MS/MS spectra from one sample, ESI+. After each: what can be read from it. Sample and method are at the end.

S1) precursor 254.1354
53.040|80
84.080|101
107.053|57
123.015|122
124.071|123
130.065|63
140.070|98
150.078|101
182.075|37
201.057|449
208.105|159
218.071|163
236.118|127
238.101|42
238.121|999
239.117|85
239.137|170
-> By mass alone: 84.080 C5H10N+. No confident formula. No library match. Eluted at 11.3 min.

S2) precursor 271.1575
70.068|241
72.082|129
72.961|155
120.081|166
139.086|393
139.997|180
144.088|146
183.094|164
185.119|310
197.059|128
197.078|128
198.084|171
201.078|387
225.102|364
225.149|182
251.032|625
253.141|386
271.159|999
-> By mass alone: 120.081 C8H10N+. Commonly read as 120.081 (phenylalanine immonium), though other structures fit. No confident formula. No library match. Eluted at 11.3 min.

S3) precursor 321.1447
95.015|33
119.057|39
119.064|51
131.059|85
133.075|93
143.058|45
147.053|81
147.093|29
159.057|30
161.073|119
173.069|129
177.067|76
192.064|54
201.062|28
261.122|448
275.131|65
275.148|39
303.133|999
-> Ranked ion formulas (unconfirmed): C16H21N2O5+ 0.56. Top candidate: [M+H]+ of C16H20N2O5. If C16H21N2O5+: assigned ions: 303.133 C16H19N2O4+, 261.122 C14H17N2O3+, 192.064 C10H10NO3+, 177.067 C9H9N2O2+, 133.075 C8H9N2+, 131.059 C8H7N2+. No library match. Eluted at 11.3 min.

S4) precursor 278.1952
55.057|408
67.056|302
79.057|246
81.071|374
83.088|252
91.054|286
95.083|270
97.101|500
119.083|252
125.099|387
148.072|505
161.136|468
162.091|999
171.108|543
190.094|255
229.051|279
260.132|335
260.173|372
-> By mass alone: 97.101 C7H13+, 81.071 C6H9+. No confident formula. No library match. Eluted at 11.4 min.

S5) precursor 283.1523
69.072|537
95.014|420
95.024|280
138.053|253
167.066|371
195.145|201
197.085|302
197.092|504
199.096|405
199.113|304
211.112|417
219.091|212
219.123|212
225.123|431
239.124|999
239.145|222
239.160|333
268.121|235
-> No confident formula. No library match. Eluted at 11.4 min.

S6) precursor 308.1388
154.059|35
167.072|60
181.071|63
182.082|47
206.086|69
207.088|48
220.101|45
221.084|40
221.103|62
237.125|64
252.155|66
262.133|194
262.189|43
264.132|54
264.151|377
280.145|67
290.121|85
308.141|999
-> Best ion formula, uncertain: C18H18N3O2+. Eluted at 11.4 min.
Assigned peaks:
308.141 C18H18N3O2+ (precursor)
280.145 C17H18N3O+ (loss of CO)
264.151 C17H18N3+ (loss of CO2)
262.133 C17H16N3+ (loss of CH2O2)

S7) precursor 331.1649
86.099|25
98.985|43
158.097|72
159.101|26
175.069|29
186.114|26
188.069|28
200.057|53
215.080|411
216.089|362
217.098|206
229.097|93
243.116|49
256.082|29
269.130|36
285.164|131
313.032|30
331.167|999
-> C18H23N2O4+; most likely C18H22N2O4 as [M+H]+. No structure assigned. Eluted at 11.4 min.
Assigned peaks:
331.167 C18H23N2O4+ (precursor)
269.130 C16H17N2O2+ (loss of C2H6O2)
229.097 C13H13N2O2+
217.098 C12H13N2O2+
215.080 C12H11N2O2+
158.097 C11H12N+

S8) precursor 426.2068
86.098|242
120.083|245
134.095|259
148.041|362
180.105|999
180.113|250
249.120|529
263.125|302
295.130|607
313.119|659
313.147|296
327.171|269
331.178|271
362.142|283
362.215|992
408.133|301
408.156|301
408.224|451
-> No confident formula. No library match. Eluted at 11.4 min.

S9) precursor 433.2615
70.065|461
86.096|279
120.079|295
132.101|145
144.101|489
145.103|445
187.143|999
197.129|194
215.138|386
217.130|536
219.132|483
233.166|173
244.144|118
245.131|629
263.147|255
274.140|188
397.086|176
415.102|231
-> By mass alone: 86.096 C5H12N+, 70.065 C4H8N+. Commonly read as 86.096 (leucine or isoleucine immonium), 70.065 (proline immonium), though other structures fit. No confident formula. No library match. Eluted at 11.4 min.

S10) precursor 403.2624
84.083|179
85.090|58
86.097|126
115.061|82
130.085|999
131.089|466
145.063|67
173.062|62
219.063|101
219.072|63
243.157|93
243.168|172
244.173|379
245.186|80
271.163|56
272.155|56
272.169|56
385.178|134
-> Composition C19H36N3O6+; not identified further. What was isolated is the M+1 isotope of that ion. Eluted at 11.5 min.

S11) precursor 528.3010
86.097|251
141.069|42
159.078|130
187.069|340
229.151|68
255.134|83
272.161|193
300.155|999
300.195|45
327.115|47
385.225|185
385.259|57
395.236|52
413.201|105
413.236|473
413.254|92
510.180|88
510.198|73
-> Best ion formula, uncertain: C24H42N5O8+. Eluted at 11.5 min.
Possible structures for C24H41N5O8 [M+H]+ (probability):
CC(C)CC(NC(=O)C(CCCCNC(=O)CCC(=O)O)NC(=O)C(C)N)C(=O)N1CCCC1C(=O)O (in silico), p=0.05
CCC(C)C(N)C(=O)NCC(=O)NC(CCC(=O)O)C(=O)NC(CC(C)C)C(=O)N1CCCC1C(=O)O (in silico), p=0.05
none of these, p=0.90
Assigned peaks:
413.201 C18H29N4O7+
395.236 C17H35N2O8+
300.195 C19H26NO2+
300.155 C13H22N3O5+
272.161 C12H22N3O4+
255.134 C12H19N2O4+
159.078 C6H11N2O3+
86.097 C5H12N+

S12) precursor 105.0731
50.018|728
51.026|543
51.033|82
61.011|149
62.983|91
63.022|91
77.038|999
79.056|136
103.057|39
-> C5H13S+; most likely C5H12S as [M+H]+. No structure assigned. Much of the strong signal is not assigned to this ion. Eluted at 11.5 min.

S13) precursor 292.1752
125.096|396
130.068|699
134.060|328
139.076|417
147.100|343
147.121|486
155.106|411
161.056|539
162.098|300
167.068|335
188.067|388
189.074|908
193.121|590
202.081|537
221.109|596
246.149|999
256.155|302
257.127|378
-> Losses from the precursor: 2 H2O to 256.155. No confident formula. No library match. Eluted at 11.5 min.

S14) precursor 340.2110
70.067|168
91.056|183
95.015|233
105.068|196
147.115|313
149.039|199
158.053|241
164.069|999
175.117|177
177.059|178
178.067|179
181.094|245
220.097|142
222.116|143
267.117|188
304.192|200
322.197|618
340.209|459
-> Best ion formula, uncertain: C18H30NO5+. Eluted at 11.5 min.

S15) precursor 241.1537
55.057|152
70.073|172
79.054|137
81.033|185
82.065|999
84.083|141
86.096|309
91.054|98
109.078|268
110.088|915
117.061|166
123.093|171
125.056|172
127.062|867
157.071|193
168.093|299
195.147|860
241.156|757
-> Best ion formula, uncertain: C12H21N2O3+. Eluted at 11.5 min.

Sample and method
Source given for the study: vinegar
Mass spectrometer: Agilent 5977B,  TripleTOF5600
Material: commercial vinegar
Data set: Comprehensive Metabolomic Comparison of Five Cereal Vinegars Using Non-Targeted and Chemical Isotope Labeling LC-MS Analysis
Keywords: GC-MS, LC-MS
Accession: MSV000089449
